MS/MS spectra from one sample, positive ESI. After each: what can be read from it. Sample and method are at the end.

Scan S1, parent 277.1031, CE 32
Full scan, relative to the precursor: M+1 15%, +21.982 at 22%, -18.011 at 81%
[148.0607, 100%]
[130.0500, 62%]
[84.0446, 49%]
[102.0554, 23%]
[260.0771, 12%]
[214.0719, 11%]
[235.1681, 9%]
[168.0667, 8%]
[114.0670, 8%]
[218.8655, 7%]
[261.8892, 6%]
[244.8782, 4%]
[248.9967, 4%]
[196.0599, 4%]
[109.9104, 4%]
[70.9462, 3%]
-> Likely .gamma.-Glutamyl-L-glutamic Acid, NC(CCC(=O)NC(CCC(=O)O)C(=O)O)C(=O)O (C10H16N2O7, [M+H]+). Likely class: Carboxylic acids and derivatives. (p = 0.82). Observed at 0.9 min.
Candidates for C10H16N2O7 [M+H]+, with the chance of each: 0.82 .gamma.-Glutamyl-L-glutamic Acid, NC(CCC(=O)NC(CCC(=O)O)C(=O)O)C(=O)O; 0.05 Glu-glu, NC(CCC(=O)O)C(=O)NC(CCC(=O)O)C(=O)O; 0.13 not listed
Annotated peaks: m/z 84.0446 C4H6NO+; m/z 102.0554 C4H8NO2+ (piece *CCC(N)C(=O)O); m/z 130.0500 C5H8NO3+ (piece *C(=O)CCC(N)C(=O)O); m/z 148.0607 C5H10NO4+ (piece *NC(CCC(=O)O)C(=O)O); m/z 168.0667 C8H10NO3+; m/z 214.0719 C9H12NO5+; m/z 260.0771 C10H14NO7+

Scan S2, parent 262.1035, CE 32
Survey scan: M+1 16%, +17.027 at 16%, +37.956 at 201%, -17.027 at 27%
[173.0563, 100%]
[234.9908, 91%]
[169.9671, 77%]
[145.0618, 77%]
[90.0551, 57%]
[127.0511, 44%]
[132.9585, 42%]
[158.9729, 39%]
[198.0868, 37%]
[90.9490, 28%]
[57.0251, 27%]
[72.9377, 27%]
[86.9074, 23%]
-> Tentative composition C9H16N3O6+. A better scan would help confirm this. Observed at 0.9 min.

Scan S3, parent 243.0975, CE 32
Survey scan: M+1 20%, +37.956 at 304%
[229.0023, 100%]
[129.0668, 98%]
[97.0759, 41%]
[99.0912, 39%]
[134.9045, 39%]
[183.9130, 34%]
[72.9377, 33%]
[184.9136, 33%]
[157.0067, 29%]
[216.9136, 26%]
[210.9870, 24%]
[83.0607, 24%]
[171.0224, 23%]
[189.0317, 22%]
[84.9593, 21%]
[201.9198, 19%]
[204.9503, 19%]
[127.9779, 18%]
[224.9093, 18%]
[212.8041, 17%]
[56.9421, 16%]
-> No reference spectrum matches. No confident formula. Small ions: 99.0912 C5H11N2+, 97.0759 C5H9N2+, 83.0607 C4H7N2+. Observed at 0.8 min.

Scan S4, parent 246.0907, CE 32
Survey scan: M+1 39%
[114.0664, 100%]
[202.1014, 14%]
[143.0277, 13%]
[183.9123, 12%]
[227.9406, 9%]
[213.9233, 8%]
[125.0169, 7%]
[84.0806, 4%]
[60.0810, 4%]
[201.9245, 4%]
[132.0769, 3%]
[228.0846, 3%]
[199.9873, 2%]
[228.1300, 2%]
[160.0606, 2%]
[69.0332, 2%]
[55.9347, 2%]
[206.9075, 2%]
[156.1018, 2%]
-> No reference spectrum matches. No confident formula. Mass differences fit CO2 to 202.1014. Small ions: 114.0664 C4H8N3O+. Observed at 0.8 min.

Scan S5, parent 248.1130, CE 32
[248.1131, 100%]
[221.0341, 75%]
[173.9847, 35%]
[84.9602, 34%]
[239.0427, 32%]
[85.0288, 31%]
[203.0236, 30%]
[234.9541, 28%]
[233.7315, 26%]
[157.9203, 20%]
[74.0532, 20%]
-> Ion formula C10H18NO6+; adduct and structure open. A better scan would help confirm this. Some main peaks are unassigned, so the spectrum may be mixed. Observed at 0.8 min.

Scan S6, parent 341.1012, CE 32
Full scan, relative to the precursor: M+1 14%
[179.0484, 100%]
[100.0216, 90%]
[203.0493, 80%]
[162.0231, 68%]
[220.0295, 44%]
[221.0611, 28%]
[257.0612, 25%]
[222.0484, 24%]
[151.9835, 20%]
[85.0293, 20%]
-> C11H21N2O8S+; most likely C11H20N2O8S as [M+H]+. No structure assigned. (p = 0.72). Observed at 0.9 min.
Annotated peaks: m/z 85.0293 C4H5O2+; m/z 100.0216 C4H6NS+; m/z 151.9835 C2H2NO7+; m/z 179.0484 C5H11N2O3S+; m/z 203.0493 C7H11N2O3S+; m/z 220.0295 C10H8N2O2S+•

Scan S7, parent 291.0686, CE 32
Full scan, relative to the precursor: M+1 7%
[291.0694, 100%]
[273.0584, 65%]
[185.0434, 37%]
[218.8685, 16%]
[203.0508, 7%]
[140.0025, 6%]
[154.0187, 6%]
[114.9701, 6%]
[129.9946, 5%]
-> Ion formula C9H16NaO9+; adduct and structure open. A better scan would help confirm this. (p = 0.90). Observed at 0.8 min.
Candidates for C9H16O9 [M+Na]+, with the chance of each: 0.38 2-(beta-mannosyl)-glyceric acid, O=C(O)C(CO)OC1OC(CO)C(O)C(O)C1O; 0.13 beta-mannosylglycerate, O=C(OC1OC(CO)C(O)C(O)C1O)C(O)CO; 0.49 not listed
Annotated peaks: m/z 273.0584 C9H14NaO8+; m/z 291.0694 C9H16NaO9+ precursor

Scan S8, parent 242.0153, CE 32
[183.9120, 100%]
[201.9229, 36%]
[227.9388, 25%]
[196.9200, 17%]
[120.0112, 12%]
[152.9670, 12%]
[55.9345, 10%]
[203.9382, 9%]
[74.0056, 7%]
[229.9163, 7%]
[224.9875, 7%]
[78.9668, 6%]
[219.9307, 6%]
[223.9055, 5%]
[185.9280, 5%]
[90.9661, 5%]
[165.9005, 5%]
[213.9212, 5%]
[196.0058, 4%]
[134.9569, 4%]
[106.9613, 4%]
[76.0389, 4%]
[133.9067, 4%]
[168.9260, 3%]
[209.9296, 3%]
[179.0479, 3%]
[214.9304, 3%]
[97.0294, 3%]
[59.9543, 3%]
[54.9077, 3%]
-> Reads as inorganic or metal-containing ion. (p = 0.80) The spectrum may be mixed. Observed at 0.9 min.

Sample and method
Organism or sample type: Homo sapiens
MS platform: Thermo Q Exactive HF-X Orbitrap
Study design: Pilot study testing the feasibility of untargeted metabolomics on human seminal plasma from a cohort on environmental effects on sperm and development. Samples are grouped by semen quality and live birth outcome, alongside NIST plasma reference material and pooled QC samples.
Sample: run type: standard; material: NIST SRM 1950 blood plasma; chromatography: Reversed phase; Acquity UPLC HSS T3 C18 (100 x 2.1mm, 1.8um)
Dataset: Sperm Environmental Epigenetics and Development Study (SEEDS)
